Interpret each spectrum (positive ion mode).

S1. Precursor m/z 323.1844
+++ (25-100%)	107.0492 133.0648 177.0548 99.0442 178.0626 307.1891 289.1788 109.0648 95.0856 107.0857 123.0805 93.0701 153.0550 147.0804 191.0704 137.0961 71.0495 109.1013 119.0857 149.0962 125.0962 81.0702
The ion is C18H27O5+. This scan alone may not settle the call. Eluted at 3.7 min.
Annotated peaks: 191.0704 C11H11O3+ (loss of C7H16O2); 178.0626 C10H10O3+•; 177.0548 C10H9O3+ (loss of C8H18O2); 153.0550 C8H9O3+ (loss of C10H18O2); 149.0962 C10H13O+ (loss of C8H14O4); 147.0804 C10H11O+ (loss of C8H16O4); 137.0961 C9H13O+ (loss of C9H14O4); 133.0648 C9H9O+ (loss of C9H18O4); 119.0857 C9H11+; 109.1013 C8H13+; 109.0648 C7H9O+; 107.0857 C8H11+; 107.0492 C7H7O+; 99.0442 C5H7O2+; 95.0856 C7H11+; 93.0701 C7H9+; 81.0702 C6H9+; 71.0495 C4H7O+

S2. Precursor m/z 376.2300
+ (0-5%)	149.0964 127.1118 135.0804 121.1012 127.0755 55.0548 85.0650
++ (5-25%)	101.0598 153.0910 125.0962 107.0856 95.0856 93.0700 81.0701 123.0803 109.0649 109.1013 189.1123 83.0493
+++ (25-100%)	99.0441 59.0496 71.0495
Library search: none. Ranked ion formulas (unconfirmed): C16H35NNaO7+ 0.65; C22H34NO2S+ 0.34. The first would be C16H35NO7 as [M+Na]+. Assuming C16H35NNaO7+: main product ions: 189.1123 C9H17O4+, 153.0910 C9H13O2+, 149.0964 C10H13O+, 127.1118 C8H15O+, 109.1013 C8H13+, 109.0649 C7H9O+, 107.0856 C8H11+, 101.0598 C5H9O2+, 99.0441 C5H7O2+, 95.0856 C7H11+, 93.0700 C7H9+, 83.0493 C5H7O+, 81.0701 C6H9+, 71.0495 C4H7O+, 59.0496 C3H7O+. Eluted at 3.7 min.

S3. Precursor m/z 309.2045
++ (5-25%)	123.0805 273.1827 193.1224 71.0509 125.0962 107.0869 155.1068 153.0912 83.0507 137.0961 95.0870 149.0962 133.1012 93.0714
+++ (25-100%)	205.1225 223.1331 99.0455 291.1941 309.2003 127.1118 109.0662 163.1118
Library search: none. Formula: undetermined. Precursor loses H2O to 291.1941, 2 H2O to 273.1827. Eluted at 3.7 min.

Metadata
Source: Homo sapiens
Acquired on: Q Exactive
Run details: clinical group: healthy; extract: ethanol-water (9:1); material: vagina; method: C18 positive ESI, Q Exactive
Title: Amerindians UrbanizationGradient
